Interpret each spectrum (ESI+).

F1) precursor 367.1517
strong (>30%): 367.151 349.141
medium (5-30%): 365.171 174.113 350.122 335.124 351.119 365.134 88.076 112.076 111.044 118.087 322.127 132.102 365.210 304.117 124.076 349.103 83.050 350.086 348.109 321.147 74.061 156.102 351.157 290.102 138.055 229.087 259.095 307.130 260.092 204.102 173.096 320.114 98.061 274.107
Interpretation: Best ion formula, uncertain: C17H23N2O7+. This scan alone may not settle the call. Confidence 0.74. RT 3.1 min.
Annotated peaks: 367.151 precursor | 351.119 C16H19N2O7+ loss of CH4 | 349.141 C17H21N2O6+ loss of H2O | 335.124 C16H19N2O6+ loss of CH4O | 321.147 C16H21N2O5+ loss of CH2O2 | 320.114 C16H18NO6+ loss of CH5NO | 307.130 C15H19N2O5+ loss of C2H4O2 | 304.117 C16H18NO5+ loss of CH5NO2 | 290.102 C15H16NO5+ loss of C2H7NO2 | 274.107 C15H16NO4+ loss of C2H7NO3 | 260.092 C14H14NO4+ | 229.087 C14H13O3+ | 204.102 C12H14NO2+ | 174.113 C8H16NO3+ | 173.096 C12H13O+ | 156.102 C8H14NO2+ | 138.055 C7H8NO2+ | 132.102 C6H14NO2+ | 124.076 C7H10NO+ | 118.087 C5H12NO2+ | 112.076 C6H10NO+ | 111.044 C6H7O2+ | 98.061 C5H8NO+ | 88.076 C4H10NO+ | 83.050 C5H7O+ | 74.061 C3H8NO+

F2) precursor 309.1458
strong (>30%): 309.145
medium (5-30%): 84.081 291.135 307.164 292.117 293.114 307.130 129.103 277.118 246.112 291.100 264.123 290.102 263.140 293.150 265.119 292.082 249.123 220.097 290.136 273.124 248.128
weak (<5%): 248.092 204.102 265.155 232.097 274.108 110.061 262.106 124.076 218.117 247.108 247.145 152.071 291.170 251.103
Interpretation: Ion C15H21N2O5+, likely [M+H]+ of C15H20N2O5; structure open. Confidence 0.82. RT 3.1 min.
Annotated peaks: 309.145 precursor | 293.114 C14H17N2O5+ loss of CH4 | 292.117 C15H18NO5+ loss of NH3 | 291.135 C15H19N2O4+ loss of H2O | 277.118 C14H17N2O4+ loss of CH4O | 274.108 C15H16NO4+ loss of H2O + NH3 | 273.124 C15H17N2O3+ loss of 2 H2O | 265.155 C14H21N2O3+ loss of CO2 | 265.119 C13H17N2O4+ loss of C2H4O | 264.123 C14H18NO4+ loss of CH3NO | 263.140 C14H19N2O3+ loss of CH2O2 | 262.106 C14H16NO4+ loss of CH5NO | 251.103 C12H15N2O4+ loss of C3H6O | 249.123 C13H17N2O3+ loss of C2H4O2 | 248.128 C14H18NO3+ loss of CH3NO2 | 248.092 C13H14NO4+ loss of C2H7NO | 247.145 C14H19N2O2+ loss of CH2O3 | 247.108 C13H15N2O3+ loss of C2H6O2 | 246.112 C14H16NO3+ loss of CH5NO2 | 232.097 C13H14NO3+ loss of C2H7NO2 | 220.097 C12H14NO3+ loss of C3H7NO2 | 218.117 C13H16NO2+ loss of C2H5NO3 | 204.102 C12H14NO2+ | 152.071 C8H10NO2+ | 129.103 C6H13N2O+ | 124.076 C7H10NO+ | 110.061 C6H8NO+ | 84.081 C5H10N+

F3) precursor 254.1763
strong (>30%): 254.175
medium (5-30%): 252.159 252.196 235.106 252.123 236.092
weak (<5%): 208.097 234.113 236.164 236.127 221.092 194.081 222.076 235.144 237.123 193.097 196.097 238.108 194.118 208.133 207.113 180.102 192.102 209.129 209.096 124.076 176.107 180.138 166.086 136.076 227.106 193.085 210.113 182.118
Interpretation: Ion C14H24NO3+, likely [M+H]+ of C14H23NO3; structure open. RT 3.1 min.

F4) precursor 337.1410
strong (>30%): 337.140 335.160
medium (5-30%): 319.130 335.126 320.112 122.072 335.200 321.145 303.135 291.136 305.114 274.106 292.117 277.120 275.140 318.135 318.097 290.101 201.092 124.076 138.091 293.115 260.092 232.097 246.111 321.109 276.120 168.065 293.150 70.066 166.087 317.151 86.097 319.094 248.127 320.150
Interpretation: Best ion formula, uncertain: C16H21N2O6+. Confidence 0.52. RT 3.1 min.
Annotated peaks: 337.140 precursor | 321.109 C15H17N2O6+ loss of CH4 | 320.112 C16H18NO6+ loss of NH3 | 319.130 C16H19N2O5+ loss of H2O | 305.114 C15H17N2O5+ loss of CH4O | 293.150 C15H21N2O4+ loss of CO2 | 293.115 C14H17N2O5+ loss of C2H4O | 292.117 C15H18NO5+ loss of CH3NO | 291.136 C15H19N2O4+ loss of CH2O2 | 290.101 C15H16NO5+ loss of CH5NO | 277.120 C14H17N2O4+ loss of C2H4O2 | 275.140 C15H19N2O3+ loss of CH2O3 | 260.092 C14H14NO4+ loss of C2H7NO2 | 248.127 C14H18NO3+ loss of C2H3NO3 | 232.097 C13H14NO3+ | 201.092 C13H13O2+ | 168.065 C8H10NO3+ | 166.087 C9H12NO2+ | 138.091 C8H12NO+ | 124.076 C7H10NO+ | 86.097 C5H12N+ | 70.066 C4H8N+

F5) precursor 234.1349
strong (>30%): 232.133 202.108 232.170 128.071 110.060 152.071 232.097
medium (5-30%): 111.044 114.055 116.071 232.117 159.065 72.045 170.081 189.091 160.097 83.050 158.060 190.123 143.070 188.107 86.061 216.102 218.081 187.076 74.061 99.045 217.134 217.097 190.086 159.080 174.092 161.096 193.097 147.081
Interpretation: Best ion formula, uncertain: C10H20NO5+. Confidence 0.56. RT 3.1 min.
Annotated peaks: 202.108 C9H16NO4+ loss of CH4O | 170.081 C8H12NO3+ loss of C2H8O2 | 160.097 C7H14NO3+ loss of C3H6O2 | 159.065 C7H11O4+ loss of C3H9NO | 152.071 C8H10NO2+ loss of C2H10O3 | 143.070 C7H11O3+ loss of C3H9NO2 | 128.071 C6H10NO2+ | 116.071 C5H10NO2+ | 114.055 C5H8NO2+ | 111.044 C6H7O2+ | 110.060 C6H8NO+ | 99.045 C5H7O2+ | 86.061 C4H8NO+ | 83.050 C5H7O+ | 74.061 C3H8NO+ | 72.045 C3H6NO+

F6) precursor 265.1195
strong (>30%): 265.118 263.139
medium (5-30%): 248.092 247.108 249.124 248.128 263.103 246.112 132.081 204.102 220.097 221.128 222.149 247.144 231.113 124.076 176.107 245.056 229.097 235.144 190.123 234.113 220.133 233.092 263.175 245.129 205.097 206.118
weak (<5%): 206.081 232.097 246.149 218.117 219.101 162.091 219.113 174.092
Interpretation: Best ion formula, uncertain: C13H17N2O4+. This scan alone may not settle the call. RT 3.1 min.

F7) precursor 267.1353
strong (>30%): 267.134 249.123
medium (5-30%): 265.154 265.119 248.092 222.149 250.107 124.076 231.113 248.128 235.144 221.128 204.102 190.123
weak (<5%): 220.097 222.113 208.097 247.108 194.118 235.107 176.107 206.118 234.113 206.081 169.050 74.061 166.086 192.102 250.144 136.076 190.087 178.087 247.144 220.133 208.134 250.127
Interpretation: Ion C13H19N2O4+, likely [M+H]+ of C13H18N2O4; structure open. Confidence 0.82. RT 3.1 min.
Annotated peaks: 267.134 precursor | 250.107 C13H16NO4+ loss of NH3 | 249.123 C13H17N2O3+ loss of H2O | 235.107 C12H15N2O3+ loss of CH4O | 231.113 C13H15N2O2+ loss of 2 H2O | 222.113 C12H16NO3+ loss of CH3NO | 221.128 C12H17N2O2+ loss of CH2O2 | 220.097 C12H14NO3+ loss of CH5NO | 208.134 C12H18NO2+ loss of CHNO2 | 208.097 C11H14NO3+ loss of C2H5NO | 206.118 C12H16NO2+ loss of CH3NO2 | 206.081 C11H12NO3+ loss of C2H7NO | 204.102 C12H14NO2+ loss of CH5NO2 | 194.118 C11H16NO2+ loss of C2H3NO2 | 192.102 C11H14NO2+ loss of C2H5NO2 | 190.123 C12H16NO+ loss of CH3NO3 | 190.087 C11H12NO2+ loss of C2H7NO2 | 178.087 C10H12NO2+ loss of C3H7NO2 | 176.107 C11H14NO+ loss of C2H5NO3 | 169.050 C8H9O4+ loss of C5H10N2 | 166.086 C9H12NO2+ | 136.076 C8H10NO+ | 124.076 C7H10NO+ | 74.061 C3H8NO+

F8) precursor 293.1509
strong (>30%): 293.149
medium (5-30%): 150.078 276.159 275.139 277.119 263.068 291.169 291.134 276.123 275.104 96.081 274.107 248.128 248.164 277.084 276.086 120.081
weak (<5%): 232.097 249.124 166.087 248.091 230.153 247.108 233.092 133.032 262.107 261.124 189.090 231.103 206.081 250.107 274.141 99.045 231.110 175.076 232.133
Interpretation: Best ion formula, uncertain: C15H21N2O4+. This scan alone may not settle the call. Confidence 0.87. RT 3.1 min.
Structure candidates for C15H20N2O4 [M+H]+, most likely first: Bripiodionen, CC(C)C1OC(=C2C(=O)C(CC(N)=O)N=C2O)C=CC1C (0.09) | Fusarochromanone, CC1(C)CC(=O)c2c(ccc(C(=O)CC(N)CO)c2N)O1 (0.03) | none of these (0.88)
Annotated peaks: 293.149 precursor | 277.119 C14H17N2O4+ loss of CH4 | 276.123 C15H18NO4+ loss of NH3 | 275.139 C15H19N2O3+ loss of H2O | 262.107 C14H16NO4+ loss of CH5N | 261.124 C14H17N2O3+ loss of CH4O | 250.107 C13H16NO4+ loss of C2H5N | 249.124 C13H17N2O3+ loss of C2H4O | 248.128 C14H18NO3+ loss of CH3NO | 248.091 C13H14NO4+ loss of C2H7N | 247.108 C13H15N2O3+ loss of C2H6O | 233.092 C12H13N2O3+ loss of C3H8O | 232.133 C14H18NO2+ loss of CH3NO2 | 232.097 C13H14NO3+ loss of C2H7NO | 231.103 C14H15O3+ loss of CH6N2O | 206.081 C11H12NO3+ loss of C4H9NO | 175.076 C11H11O2+ | 166.087 C9H12NO2+ | 120.081 C8H10N+ | 99.045 C5H7O2+ | 96.081 C6H10N+

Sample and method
Listed for the study as a whole: Synechococcus, environmental samples
MS platform: Q Exactive HF-X
Study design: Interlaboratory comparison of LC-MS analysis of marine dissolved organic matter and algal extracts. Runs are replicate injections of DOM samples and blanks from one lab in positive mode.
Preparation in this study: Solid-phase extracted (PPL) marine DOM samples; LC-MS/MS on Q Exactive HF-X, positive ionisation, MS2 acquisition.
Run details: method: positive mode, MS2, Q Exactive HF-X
Title: DOM Interlab-LCMS 2021 - lab 18
Keywords: DOM, Interlab LCMS
